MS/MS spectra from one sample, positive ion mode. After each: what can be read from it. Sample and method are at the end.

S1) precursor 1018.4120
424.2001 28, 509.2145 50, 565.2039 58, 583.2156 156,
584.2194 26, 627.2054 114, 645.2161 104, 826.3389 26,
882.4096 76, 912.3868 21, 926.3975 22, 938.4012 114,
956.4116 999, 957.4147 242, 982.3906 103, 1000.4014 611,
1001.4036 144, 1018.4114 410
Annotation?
Losses from the precursor: H2O to 1000.4014, 2 H2O to 982.3906. Formula: undetermined. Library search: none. Elutes at 39 s.

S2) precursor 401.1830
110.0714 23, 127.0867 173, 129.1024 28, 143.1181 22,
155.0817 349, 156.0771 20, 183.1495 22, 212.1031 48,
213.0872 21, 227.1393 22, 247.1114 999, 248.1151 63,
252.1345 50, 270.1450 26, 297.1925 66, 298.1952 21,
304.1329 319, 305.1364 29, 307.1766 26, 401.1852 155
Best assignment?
Small ions: 155.0817 C7H11N2O2+, 127.0867 C6H11N2O+. Candidate ion formulas, none certain: C20H25N4O5+ (95% of fragment height). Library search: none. Elutes at 61 s.

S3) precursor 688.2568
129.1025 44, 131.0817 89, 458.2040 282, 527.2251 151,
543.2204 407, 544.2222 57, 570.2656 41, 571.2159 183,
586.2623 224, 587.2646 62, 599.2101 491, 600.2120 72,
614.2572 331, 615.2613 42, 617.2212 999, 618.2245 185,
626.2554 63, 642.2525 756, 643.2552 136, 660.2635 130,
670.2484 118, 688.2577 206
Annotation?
Losses from the precursor: H2O to 670.2484, CO to 660.2635, CH2O2 to 642.2525, C2H2O3 to 614.2572. Small ions: 131.0817 C5H11N2O2+. Formula: undetermined. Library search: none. Elutes at 66 s.

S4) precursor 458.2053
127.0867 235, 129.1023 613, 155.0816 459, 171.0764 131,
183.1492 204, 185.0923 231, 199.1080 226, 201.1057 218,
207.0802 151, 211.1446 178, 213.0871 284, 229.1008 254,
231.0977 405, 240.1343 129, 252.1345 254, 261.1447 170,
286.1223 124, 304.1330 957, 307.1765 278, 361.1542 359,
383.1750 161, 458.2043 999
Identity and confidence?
Small ions: 171.0764 C7H11N2O3+, 155.0816 C7H11N2O2+, 129.1023 C6H13N2O+, 127.0867 C6H11N2O+. Formula: undetermined. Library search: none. Elutes at 67 s.

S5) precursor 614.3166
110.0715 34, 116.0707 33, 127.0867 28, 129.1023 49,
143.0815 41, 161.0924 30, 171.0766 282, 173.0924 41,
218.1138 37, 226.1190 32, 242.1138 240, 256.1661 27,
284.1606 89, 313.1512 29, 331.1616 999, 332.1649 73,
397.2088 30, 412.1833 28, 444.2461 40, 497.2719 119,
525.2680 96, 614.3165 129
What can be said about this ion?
Ion formula probably C26H44N7O10+. This ion alone may not settle the call. (p = 0.79). Elutes at 100 s.
Annotated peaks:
129.1023 C6H13N2O+
143.0815 C6H11N2O2+
171.0766 C7H11N2O3+
173.0924 C7H13N2O3+
242.1138 C10H16N3O4+
284.1606 C13H22N3O4+
444.2461 C19H34N5O7+
497.2719 C22H37N6O7+
525.2680 C23H37N6O8+ loss of C3H7NO2
614.3165 C26H44N7O10+ (precursor)

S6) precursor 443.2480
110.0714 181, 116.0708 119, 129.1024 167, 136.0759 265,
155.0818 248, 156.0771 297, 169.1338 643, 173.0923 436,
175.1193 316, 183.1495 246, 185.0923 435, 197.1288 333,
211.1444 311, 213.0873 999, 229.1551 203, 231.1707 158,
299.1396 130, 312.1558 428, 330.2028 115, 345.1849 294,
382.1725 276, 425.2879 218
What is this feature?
Ion formula probably C20H35N4O7+. This scan alone may not settle the call. (p = 0.59). Elutes at 140 s.
Annotated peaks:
110.0714 C5H8N3+
116.0708 C5H10NO2+
129.1024 C6H13N2O+
136.0759 C8H10NO+
155.0818 C7H11N2O2+
156.0771 C6H10N3O2+
169.1338 C9H17N2O+
173.0923 C7H13N2O3+
175.1193 C6H15N4O2+
183.1495 C10H19N2O+
185.0923 C8H13N2O3+
197.1288 C10H17N2O2+
211.1444 C11H19N2O2+
213.0873 C9H13N2O4+
229.1551 C11H21N2O3+
231.1707 C11H23N2O3+
299.1396 C17H19N2O3+
312.1558 C14H22N3O5+
330.2028 C15H28N3O5+
382.1725 C18H26N2O7+•

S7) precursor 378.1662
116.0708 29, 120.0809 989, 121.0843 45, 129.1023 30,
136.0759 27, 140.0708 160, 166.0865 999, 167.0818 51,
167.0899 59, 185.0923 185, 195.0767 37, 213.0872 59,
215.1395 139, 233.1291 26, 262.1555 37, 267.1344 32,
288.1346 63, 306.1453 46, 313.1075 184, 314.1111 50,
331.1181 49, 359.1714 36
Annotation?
C18H24N3O6+; most likely C18H23N3O6 as [M+H]+. No structure assigned. (p = 0.84). Elutes at 147 s.
Annotated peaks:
120.0809 C8H10N+
140.0708 C7H10NO2+
166.0865 C9H12NO2+
167.0818 C8H11N2O2+
185.0923 C8H13N2O3+
213.0872 C9H13N2O4+
215.1395 C10H19N2O3+
288.1346 C15H18N3O3+ loss of C3H6O3
306.1453 C15H20N3O4+ loss of C3H4O2

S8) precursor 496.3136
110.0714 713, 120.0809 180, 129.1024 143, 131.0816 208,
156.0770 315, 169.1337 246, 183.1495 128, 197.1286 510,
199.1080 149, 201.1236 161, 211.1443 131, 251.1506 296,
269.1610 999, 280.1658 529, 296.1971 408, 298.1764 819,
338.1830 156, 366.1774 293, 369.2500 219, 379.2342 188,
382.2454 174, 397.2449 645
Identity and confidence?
Ion formula probably C24H42N5O6+. Possibly formed in the source. (p = 0.86). Elutes at 157 s.
Annotated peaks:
110.0714 C5H8N3+
120.0809 C8H10N+
129.1024 C6H13N2O+
131.0816 C5H11N2O2+
156.0770 C6H10N3O2+
169.1337 C9H17N2O+
183.1495 C10H19N2O+
197.1286 C10H17N2O2+
199.1080 C9H15N2O3+
201.1236 C9H17N2O3+
211.1443 C11H19N2O2+
251.1506 C12H19N4O2+
269.1610 C12H21N4O3+
280.1658 C14H22N3O3+
296.1971 C15H26N3O3+
298.1764 C14H24N3O4+
338.1830 C15H24N5O4+
366.1774 C16H24N5O5+
369.2500 C18H33N4O4+
379.2342 C19H31N4O4+
382.2454 C18H32N5O4+
397.2449 C19H33N4O5+ loss of C5H9NO

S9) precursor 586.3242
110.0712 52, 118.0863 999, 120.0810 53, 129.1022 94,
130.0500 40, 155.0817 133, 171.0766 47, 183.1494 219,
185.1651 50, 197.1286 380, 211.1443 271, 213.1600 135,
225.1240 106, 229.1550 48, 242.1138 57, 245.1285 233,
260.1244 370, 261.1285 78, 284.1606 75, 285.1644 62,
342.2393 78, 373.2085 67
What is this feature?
Small ions: 155.0817 C7H11N2O2+, 129.1022 C6H13N2O+, 120.0810 C8H10N+, 118.0863 C5H12NO2+, 110.0712 C5H8N3+. Candidate ion formulas, none certain: C30H44N5O7+ (100% of fragment height). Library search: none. Elutes at 161 s.

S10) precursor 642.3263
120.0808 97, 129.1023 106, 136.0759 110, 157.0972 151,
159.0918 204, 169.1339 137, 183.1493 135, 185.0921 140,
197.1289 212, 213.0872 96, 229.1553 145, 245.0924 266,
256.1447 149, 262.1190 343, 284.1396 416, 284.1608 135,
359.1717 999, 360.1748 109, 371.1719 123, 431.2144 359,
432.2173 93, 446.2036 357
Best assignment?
Small ions: 169.1339 C9H17N2O+, 159.0918 C10H11N2+, 157.0972 C7H13N2O2+, 136.0759 C8H10NO+, 129.1023 C6H13N2O+, 120.0808 C8H10N+. Formula: undetermined. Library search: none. Elutes at 171 s.

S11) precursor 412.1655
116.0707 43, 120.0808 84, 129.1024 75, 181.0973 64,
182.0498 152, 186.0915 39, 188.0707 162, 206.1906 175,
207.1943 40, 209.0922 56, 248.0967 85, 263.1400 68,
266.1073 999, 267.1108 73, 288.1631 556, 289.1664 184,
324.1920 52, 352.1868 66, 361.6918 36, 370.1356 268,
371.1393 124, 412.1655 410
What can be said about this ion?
Losses from the precursor: C6H10O4 to 266.1073. Small ions: 129.1024 C6H13N2O+, 120.0808 C8H10N+. Candidate ion formulas, none certain: C17H26N5O5S+ (90% of fragment height). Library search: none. Elutes at 186 s.

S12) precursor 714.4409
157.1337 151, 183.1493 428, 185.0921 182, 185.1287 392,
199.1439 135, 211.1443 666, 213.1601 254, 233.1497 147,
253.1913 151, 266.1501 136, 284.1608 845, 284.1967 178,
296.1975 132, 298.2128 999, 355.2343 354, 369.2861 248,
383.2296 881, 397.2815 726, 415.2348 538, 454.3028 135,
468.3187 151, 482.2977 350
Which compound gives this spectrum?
Small ions: 157.1337 C8H17N2O+. Formula: undetermined. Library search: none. Elutes at 197 s.

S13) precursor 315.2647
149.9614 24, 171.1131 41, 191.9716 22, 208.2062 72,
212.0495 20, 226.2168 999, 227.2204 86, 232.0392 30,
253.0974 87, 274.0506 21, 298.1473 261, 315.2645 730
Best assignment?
Candidate ion formulas, none certain: C17H35N2O3+ (47% of fragment height). If right, neutral C17H34N2O3, [M+H]+. Assuming C17H35N2O3+: fragment formulas: 226.2168 C14H28NO+, 208.2062 C14H26N+, 171.1131 C8H15N2O2+. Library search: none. Elutes at 219 s.

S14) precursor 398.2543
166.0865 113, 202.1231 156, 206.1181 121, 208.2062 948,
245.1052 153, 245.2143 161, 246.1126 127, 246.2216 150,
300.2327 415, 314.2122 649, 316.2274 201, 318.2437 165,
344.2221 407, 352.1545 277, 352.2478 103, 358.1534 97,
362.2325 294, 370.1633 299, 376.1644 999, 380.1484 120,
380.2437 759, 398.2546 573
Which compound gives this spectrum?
Ion formula probably C21H36NO6+. (p = 0.59). Elutes at 233 s.
Annotated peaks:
166.0865 C9H12NO2+
202.1231 C13H16NO+
206.1181 C12H16NO2+
208.2062 C14H26N+
245.2143 C17H27N+•
246.2216 C17H28N+
300.2327 C20H30NO+ loss of CH6O5
314.2122 C20H28NO2+ loss of CH8O4
316.2274 C20H30NO2+ loss of CH6O4
318.2437 C20H32NO2+ loss of CH4O4
344.2221 C21H30NO3+ loss of 3 H2O
352.2478 C20H34NO4+ loss of CH2O2
362.2325 C21H32NO4+ loss of 2 H2O
380.2437 C21H34NO5+ loss of H2O
398.2546 C21H36NO6+ (precursor)

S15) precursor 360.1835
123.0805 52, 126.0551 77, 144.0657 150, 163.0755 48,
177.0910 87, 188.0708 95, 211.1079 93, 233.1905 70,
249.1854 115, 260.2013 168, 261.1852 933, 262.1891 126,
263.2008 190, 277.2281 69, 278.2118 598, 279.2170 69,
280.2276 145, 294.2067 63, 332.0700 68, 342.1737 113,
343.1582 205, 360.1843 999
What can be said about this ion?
Losses from the precursor: NH3 to 343.1582, H2O to 342.1737, SO3 to 280.2276. Candidate ion formulas, none certain: C17H30NO5S+ (81% of fragment height). Assuming C17H30NO5S+: assigned ions: 343.1582 C17H27O5S+, 342.1737 C17H28NO4S+, 294.2067 C17H28NO3+, 280.2276 C17H30NO2+, 278.2118 C17H28NO2+, 263.2008 C17H27O2+, 261.1852 C17H25O2+, 260.2013 C17H26NO+, 249.1854 C16H25O2+, 233.1905 C16H25O+, 188.0708 C11H10NO2+, 177.0910 C11H13O2+, 163.0755 C10H11O2+, 144.0657 C6H10NO3+, 126.0551 C6H8NO2+, 123.0805 C8H11O+. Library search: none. Elutes at 250 s.

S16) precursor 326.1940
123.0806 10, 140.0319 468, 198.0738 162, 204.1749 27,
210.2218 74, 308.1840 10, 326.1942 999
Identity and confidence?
Candidate ion formulas, none certain: C15H29NNaO5+ (88% of fragment height). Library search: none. Elutes at 270 s.

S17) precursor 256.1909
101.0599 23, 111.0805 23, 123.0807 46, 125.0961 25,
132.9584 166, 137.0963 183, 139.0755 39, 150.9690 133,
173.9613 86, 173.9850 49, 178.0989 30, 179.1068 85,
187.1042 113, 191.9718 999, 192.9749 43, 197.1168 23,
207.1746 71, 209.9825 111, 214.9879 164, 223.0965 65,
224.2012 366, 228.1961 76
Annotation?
Ion formula probably C14H26NO3+. This ion alone may not settle the call. Some main peaks are unassigned, so the spectrum may be mixed. Elutes at 272 s.

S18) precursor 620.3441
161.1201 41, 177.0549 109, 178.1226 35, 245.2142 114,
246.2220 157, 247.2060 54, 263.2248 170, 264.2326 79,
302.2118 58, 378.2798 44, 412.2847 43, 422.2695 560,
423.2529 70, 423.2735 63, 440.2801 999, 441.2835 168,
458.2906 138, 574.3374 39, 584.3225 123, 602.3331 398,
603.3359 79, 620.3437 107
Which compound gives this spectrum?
C33H50NO10+; most likely C33H49NO10 as [M+H]+. No structure assigned. (p = 0.85). Elutes at 275 s.
Annotated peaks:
177.0549 C10H9O3+
245.2142 C17H27N+•
246.2220 C17H28N+
247.2060 C17H27O+
263.2248 C17H29NO+•
264.2326 C17H30NO+
302.2118 C19H28NO2+
378.2798 C26H36NO+
412.2847 C26H38NO3+
422.2695 C27H36NO3+
423.2529 C27H35O4+
440.2801 C27H38NO4+
458.2906 C27H40NO5+
584.3225 C33H46NO8+ loss of 2 H2O
602.3331 C33H48NO9+ loss of H2O
620.3437 C33H50NO10+ (precursor)

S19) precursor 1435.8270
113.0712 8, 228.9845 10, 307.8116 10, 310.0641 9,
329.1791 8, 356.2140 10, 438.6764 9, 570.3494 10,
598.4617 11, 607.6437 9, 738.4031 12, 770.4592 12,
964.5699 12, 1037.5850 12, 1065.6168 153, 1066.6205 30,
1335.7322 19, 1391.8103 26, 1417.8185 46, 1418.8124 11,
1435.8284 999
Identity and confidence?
Losses from the precursor: H2O to 1417.8185. Small ions: 113.0712 C5H9N2O+. Formula: undetermined. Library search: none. Elutes at 419 s.

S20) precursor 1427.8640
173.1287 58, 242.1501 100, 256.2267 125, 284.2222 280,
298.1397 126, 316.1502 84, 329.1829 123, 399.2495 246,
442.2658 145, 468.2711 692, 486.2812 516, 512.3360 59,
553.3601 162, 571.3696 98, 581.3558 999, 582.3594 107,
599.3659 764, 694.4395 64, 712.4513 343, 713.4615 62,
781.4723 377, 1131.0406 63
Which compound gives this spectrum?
Small ions: 173.1287 C8H17N2O2+. Formula: undetermined. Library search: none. Elutes at 440 s.

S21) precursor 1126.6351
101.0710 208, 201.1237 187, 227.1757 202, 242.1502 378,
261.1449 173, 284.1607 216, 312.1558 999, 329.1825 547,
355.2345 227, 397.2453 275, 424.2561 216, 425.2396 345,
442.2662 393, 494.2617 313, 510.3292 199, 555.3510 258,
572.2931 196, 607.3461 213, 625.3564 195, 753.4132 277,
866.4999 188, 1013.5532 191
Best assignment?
Small ions: 101.0710 C4H9N2O+. Formula: undetermined. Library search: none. Elutes at 459 s.

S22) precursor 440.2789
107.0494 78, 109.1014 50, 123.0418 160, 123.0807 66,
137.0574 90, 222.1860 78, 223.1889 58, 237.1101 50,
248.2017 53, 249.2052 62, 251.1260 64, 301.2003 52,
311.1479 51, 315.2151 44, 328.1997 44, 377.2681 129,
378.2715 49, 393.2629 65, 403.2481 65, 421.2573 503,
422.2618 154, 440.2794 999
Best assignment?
Small ions: 123.0807 C8H11O+, 109.1014 C8H13+, 107.0494 C7H7O+. Formula: undetermined. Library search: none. Elutes at 472 s.

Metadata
Sample origin: Pseudomonas sp. GM16
Mass spectrometer: Q Exactive
Method: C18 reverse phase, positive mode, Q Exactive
Strain: Pseudomonas sp. GM16
Extract: methanol-water (1:1)
Medium: R2A
Material: culture supernatant
Dataset: Populus trees 153 microbial isolates
Keywords: Populus tree, Plant-microbiome
